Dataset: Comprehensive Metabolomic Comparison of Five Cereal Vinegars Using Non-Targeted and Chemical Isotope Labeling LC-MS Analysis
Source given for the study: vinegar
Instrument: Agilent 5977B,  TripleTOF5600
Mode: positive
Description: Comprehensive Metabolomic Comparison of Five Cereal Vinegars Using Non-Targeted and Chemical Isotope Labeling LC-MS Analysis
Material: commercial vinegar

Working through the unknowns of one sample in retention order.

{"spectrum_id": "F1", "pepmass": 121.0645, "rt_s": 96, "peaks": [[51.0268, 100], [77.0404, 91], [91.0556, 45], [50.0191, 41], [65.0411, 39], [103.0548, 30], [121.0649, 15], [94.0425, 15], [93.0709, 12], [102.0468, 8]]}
Ion formula C8H9O+; adduct and structure open. Another ion of the same compound would help confirm this. Some main peaks are unassigned, so the spectrum may be mixed.

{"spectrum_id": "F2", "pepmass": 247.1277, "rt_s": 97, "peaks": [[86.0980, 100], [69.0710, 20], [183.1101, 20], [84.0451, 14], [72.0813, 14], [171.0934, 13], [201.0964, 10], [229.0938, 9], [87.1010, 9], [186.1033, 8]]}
Tentative composition C10H19N2O5+. A better scan would help confirm this. Some main peaks are unassigned, so the spectrum may be mixed.

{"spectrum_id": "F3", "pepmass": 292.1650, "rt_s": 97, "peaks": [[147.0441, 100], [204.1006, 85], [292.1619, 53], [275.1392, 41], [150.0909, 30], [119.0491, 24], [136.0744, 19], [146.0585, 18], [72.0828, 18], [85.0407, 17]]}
Ranked ion formulas (unconfirmed): C15H22N3O3+ 0.87. Under C15H22N3O3+: assigned ions: 275.1392 C15H19N2O3+, 204.1006 C12H14NO2+, 150.0909 C9H12NO+, 147.0441 C9H7O2+, 119.0491 C8H7O+, 85.0407 C3H5N2O+. Precursor loses NH3 to 275.1392.

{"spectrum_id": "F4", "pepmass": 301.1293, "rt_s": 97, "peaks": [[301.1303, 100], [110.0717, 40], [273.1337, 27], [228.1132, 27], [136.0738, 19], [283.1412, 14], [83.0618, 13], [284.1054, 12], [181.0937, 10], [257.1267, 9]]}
Ranked ion formulas (unconfirmed): C15H17N4O3+ 0.84. The first would be C15H16N4O3 as [M+H]+. Under C15H17N4O3+: peaks explained: 273.1337 C14H17N4O2+, 228.1132 C13H14N3O+, 110.0717 C5H8N3+. Precursor loses NH3 to 284.1054.

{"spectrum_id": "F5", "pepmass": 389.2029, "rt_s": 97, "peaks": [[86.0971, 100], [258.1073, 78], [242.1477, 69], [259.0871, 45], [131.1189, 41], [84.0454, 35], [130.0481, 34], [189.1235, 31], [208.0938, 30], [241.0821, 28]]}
By mass alone: 131.1189 C6H15N2O+, 86.0971 C5H12N+, 84.0454 C4H6NO+.

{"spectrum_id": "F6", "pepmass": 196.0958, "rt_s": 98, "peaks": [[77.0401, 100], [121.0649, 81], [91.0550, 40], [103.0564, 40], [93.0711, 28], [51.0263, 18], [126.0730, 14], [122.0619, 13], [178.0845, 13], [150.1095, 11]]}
Ion formula C10H14NO3+; adduct and structure open. A better scan would help confirm this.

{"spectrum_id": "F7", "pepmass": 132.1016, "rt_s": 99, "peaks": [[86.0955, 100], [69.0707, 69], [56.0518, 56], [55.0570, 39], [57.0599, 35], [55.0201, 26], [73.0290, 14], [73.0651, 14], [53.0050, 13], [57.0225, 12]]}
Tentative composition C6H14NO2+. This spectrum alone may not be enough to confirm it. Confidence 0.58.
Ranked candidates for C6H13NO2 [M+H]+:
  Isoleucine, CCC(C)C(N)C(=O)O, p=0.41
  other, p=0.59
Fragment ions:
  69.0707 = C5H9+
  73.0290 = C3H5O2+
  73.0651 = C4H9O+
  86.0955 = C5H12N+

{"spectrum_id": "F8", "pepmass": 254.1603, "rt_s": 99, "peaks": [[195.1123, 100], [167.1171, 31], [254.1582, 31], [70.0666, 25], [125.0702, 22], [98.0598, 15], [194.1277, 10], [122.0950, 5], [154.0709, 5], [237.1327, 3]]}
Tentatively Verpacamide A, NC(N)=NCCCC1NC(=O)C2CCCN2C1=O or a related isomer (C11H19N5O2, [M+H]+). Confidence 0.57.
Ranked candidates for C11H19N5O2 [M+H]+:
  Verpacamide A, NC(N)=NCCCC1NC(=O)C2CCCN2C1=O, p=0.57
  other, p=0.43
Fragment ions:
  98.0598 = C5H8NO+
  125.0702 = C6H9N2O+
  167.1171 = C9H15N2O+
  194.1277 = C10H16N3O+
  195.1123 = C10H15N2O2+

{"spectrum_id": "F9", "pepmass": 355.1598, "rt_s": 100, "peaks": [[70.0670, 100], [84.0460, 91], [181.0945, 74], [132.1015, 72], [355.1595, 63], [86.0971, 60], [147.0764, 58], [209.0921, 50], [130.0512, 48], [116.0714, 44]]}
Likely formula C15H22N4O6 ([M+H]+, ion C15H23N4O6+). Confidence 0.86.
Ranked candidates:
  Glu-Pro-Gln, NC(=O)CCC(NC(=O)C1CCCN1C(=O)C(N)CCC(=O)O)C(=O)O as [M+H-H2O]+, p=0.19
  NC(=O)CCC(NC(=O)C1CCCN1C(=O)C1CCC(=O)N1)C(=O)O as [M+H]+ (in silico), p=0.15
  other, p=0.66
Fragment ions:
  86.0971 = C5H12N+
  116.0714 = C5H10NO2+
  132.1015 = C6H14NO2+
  147.0764 = C5H11N2O3+
  209.0921 = C10H13N2O3+
  355.1595 = C15H23N4O6+ precursor

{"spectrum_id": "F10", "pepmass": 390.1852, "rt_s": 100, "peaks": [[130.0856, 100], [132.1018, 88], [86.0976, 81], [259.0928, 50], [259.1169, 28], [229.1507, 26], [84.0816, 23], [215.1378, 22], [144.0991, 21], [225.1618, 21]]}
Tentative composition C16H28N3O8+. A better scan would help confirm this. Confidence 0.75.
Fragment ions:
  84.0816 = C5H10N+
  86.0976 = C5H12N+
  130.0856 = C6H12NO2+
  132.1018 = C6H14NO2+
  215.1378 = C10H19N2O3+
  259.0928 = C10H15N2O6+
  259.1169 = C12H19O6+

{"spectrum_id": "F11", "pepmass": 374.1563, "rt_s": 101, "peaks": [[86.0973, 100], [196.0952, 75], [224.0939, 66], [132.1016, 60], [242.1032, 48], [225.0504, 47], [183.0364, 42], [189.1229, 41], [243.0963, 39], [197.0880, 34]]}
By mass alone: 86.0973 C5H12N+.

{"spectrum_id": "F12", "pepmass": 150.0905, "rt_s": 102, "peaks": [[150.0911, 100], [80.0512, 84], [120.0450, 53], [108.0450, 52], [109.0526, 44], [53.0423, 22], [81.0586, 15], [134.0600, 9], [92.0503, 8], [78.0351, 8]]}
Ion formula C9H12NO+; adduct and structure open. Confidence 0.99.
Fragment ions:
  92.0503 = C6H6N+
  108.0450 = C6H6NO+
  109.0526 = C6H7NO+•
  120.0450 = C7H6NO+
  134.0600 = C8H8NO+
  150.0911 = C9H12NO+ precursor

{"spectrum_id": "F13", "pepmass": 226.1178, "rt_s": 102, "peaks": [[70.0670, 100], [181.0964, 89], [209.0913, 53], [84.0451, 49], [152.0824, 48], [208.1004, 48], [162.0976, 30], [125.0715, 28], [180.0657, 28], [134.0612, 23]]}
Precursor loses NH3 to 209.0913, CH3NO to 181.0964. By mass alone: 125.0715 C6H9N2O+, 84.0451 C4H6NO+.

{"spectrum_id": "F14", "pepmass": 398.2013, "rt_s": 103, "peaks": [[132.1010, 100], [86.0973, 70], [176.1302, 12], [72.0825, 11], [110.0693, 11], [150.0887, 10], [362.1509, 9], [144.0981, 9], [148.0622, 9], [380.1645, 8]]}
By mass alone: 86.0973 C5H12N+.

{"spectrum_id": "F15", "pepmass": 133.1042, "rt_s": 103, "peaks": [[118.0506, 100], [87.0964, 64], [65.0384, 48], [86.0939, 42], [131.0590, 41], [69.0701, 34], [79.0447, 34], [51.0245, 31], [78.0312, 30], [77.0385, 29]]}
Tentative composition C7H17S+.

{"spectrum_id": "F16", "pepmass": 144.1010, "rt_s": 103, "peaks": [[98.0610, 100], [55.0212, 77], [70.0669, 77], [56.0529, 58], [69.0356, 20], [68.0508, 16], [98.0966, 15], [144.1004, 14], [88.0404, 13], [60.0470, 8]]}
Ion formula C7H14NO2+; adduct and structure open. A better scan would help confirm this. Some main peaks are unassigned, so the spectrum may be mixed.

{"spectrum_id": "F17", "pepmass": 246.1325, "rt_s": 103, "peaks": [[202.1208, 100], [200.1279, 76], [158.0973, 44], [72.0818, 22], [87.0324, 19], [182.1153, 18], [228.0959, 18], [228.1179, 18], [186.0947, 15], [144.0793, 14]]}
Tentative composition C11H20NO5+. Likely class: Carboxylic acids and derivatives. Confidence 0.88.
Fragment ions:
  72.0818 = C4H10N+
  200.1279 = C10H18NO3+

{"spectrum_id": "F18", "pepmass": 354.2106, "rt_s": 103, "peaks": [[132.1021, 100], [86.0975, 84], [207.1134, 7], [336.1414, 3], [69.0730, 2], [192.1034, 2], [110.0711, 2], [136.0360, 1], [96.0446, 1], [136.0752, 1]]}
Ranked ion formulas (unconfirmed): C15H32NO8+ 0.62; C19H32NO3S+ 0.13. By mass alone: 86.0975 C5H12N+.

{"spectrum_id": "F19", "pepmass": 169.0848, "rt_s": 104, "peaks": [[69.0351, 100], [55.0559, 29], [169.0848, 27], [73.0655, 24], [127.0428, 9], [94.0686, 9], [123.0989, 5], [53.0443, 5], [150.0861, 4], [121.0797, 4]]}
Tentative composition C9H13O3+. This spectrum alone may not be enough to confirm it. Some main peaks are unassigned, so the spectrum may be mixed.

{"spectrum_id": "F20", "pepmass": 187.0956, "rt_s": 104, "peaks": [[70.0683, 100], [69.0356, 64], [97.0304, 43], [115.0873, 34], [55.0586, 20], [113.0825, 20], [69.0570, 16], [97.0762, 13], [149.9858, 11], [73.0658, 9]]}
Tentative composition C9H15O4+. Another ion of the same compound would help confirm this. Some main peaks are unassigned, so the spectrum may be mixed.

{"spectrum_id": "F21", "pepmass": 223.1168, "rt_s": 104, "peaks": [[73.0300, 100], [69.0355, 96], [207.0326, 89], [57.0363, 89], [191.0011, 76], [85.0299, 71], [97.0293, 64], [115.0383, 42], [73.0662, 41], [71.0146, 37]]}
Tentative composition C9H19O6+. Another ion of the same compound would help confirm this. Some main peaks are unassigned, so the spectrum may be mixed.

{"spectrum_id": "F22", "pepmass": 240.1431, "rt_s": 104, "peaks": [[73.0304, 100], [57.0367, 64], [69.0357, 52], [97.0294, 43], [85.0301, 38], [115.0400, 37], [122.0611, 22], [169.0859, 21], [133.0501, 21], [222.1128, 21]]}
Tentative composition C9H22NO6+. Another ion of the same compound would help confirm this. Some main peaks are unassigned, so the spectrum may be mixed.

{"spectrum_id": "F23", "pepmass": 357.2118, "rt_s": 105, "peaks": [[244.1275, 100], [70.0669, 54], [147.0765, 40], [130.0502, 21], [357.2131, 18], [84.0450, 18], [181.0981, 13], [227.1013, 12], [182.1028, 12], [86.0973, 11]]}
Ion formula C16H29N4O5+; adduct and structure open. A better scan would help confirm this.

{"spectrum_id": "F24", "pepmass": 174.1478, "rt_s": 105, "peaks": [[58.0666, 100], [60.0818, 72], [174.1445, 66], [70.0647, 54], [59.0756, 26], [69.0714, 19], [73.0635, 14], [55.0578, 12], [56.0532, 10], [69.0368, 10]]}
By mass alone: 70.0647 C4H8N+.

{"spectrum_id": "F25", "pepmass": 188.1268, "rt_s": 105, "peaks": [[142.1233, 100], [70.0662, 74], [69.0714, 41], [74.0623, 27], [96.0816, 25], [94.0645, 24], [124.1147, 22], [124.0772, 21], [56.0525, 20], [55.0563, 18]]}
Likely formula C9H17NO3 ([M+H]+, ion C9H18NO3+). Confidence 0.85.
Ranked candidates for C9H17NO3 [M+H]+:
  2-Butenyl-4-methyl-threonine, CC=CCC(C)C(O)C(N)C(=O)O, p=0.10
  other, p=0.90
Fragment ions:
  70.0662 = C4H8N+
  94.0645 = C6H8N+
  96.0816 = C6H10N+
  142.1233 = C8H16NO+

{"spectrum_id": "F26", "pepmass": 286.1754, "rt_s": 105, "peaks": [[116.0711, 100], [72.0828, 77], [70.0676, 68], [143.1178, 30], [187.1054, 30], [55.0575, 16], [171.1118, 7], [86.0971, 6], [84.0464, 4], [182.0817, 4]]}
Ion formula C13H24N3O4+; adduct and structure open. A better scan would help confirm this. Some main peaks are unassigned, so the spectrum may be mixed.

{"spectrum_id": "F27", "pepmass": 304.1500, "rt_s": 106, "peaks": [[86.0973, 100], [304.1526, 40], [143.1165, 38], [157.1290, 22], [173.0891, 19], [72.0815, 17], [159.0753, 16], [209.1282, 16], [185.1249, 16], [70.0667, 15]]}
By mass alone: 86.0973 C5H12N+, 72.0815 C4H10N+.

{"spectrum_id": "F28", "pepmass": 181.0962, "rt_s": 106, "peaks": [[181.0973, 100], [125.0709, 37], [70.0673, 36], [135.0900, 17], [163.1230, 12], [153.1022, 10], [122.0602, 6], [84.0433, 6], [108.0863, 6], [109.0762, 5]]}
Ion formula C9H13N2O2+; adduct and structure open.

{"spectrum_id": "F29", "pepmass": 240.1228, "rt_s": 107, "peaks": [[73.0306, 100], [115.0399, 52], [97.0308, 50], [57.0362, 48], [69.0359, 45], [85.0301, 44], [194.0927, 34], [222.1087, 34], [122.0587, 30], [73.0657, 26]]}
Tentative composition C12H18NO4+. This spectrum alone may not be enough to confirm it. Some main peaks are unassigned, so the spectrum may be mixed.

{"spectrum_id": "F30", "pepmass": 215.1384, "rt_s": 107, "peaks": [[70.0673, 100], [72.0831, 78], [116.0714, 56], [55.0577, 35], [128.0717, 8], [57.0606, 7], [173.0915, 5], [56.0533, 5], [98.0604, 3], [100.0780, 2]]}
Ion formula C10H19N2O3+; adduct and structure open. A better scan would help confirm this. Some main peaks are unassigned, so the spectrum may be mixed.

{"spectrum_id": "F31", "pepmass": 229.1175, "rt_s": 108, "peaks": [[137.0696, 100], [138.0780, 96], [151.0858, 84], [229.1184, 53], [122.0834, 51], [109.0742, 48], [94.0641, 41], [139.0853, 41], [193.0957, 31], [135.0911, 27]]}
Likely formula C10H16N2O4 ([M+H]+, ion C10H17N2O4+). Confidence 0.94.
Ranked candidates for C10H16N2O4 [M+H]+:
  1-(5,6-dimethylpyrazin-2-yl)butane-1,2,3,4-tetrol, Cc1ncc(C(O)C(O)C(O)CO)nc1C, p=0.19
  other, p=0.81
Fragment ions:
  94.0641 = C6H8N+
  122.0834 = C7H10N2+•
  135.0911 = C8H11N2+
  138.0780 = C7H10N2O+•
  151.0858 = C8H11N2O+
  229.1184 = C10H17N2O4+ precursor

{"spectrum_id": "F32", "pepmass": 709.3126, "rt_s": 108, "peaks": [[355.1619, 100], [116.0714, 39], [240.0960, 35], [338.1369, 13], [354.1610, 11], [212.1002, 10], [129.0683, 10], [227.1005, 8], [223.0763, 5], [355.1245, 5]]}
Likely formula C15H22N4O6 ([2M+H]+, ion C30H45N8O12+). Another ion of the same compound would help confirm this. Confidence 0.78.
Fragment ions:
  116.0714 = C5H10NO2+
  223.0763 = C15H11O2+

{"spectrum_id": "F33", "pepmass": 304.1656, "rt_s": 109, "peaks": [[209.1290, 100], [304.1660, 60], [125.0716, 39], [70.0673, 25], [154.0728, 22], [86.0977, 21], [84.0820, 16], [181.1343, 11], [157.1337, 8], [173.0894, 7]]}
Tentative composition C16H22N3O3+. Confidence 0.65.
Fragment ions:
  125.0716 = C6H9N2O+
  154.0728 = C7H10N2O2+•
  157.1337 = C8H17N2O+
  181.1343 = C10H17N2O+
  209.1290 = C11H17N2O2+
  304.1660 = C16H22N3O3+ precursor

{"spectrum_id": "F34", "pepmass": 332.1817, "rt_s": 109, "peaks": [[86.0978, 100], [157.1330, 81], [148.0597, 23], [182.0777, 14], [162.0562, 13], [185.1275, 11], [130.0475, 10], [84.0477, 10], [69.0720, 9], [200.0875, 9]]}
Likely formula C14H25N3O6 ([M+H]+, ion C14H26N3O6+). Confidence 0.72.
Ranked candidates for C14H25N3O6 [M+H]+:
  Ile-Ala-Glu, CCC(C)C(N)C(=O)NC(C)C(=O)NC(CCC(=O)O)C(=O)O, p=0.10
  Ala-Ile-Glu, CCC(C)C(NC(=O)C(C)N)C(=O)NC(CCC(=O)O)C(=O)O, p=0.09
  other, p=0.81
Fragment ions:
  148.0597 = C5H10NO4+
  157.1330 = C8H17N2O+
  162.0562 = C9H8NO2+
  182.0777 = C4H12N3O5+
  185.1275 = C9H17N2O2+
  200.0875 = C4H14N3O6+
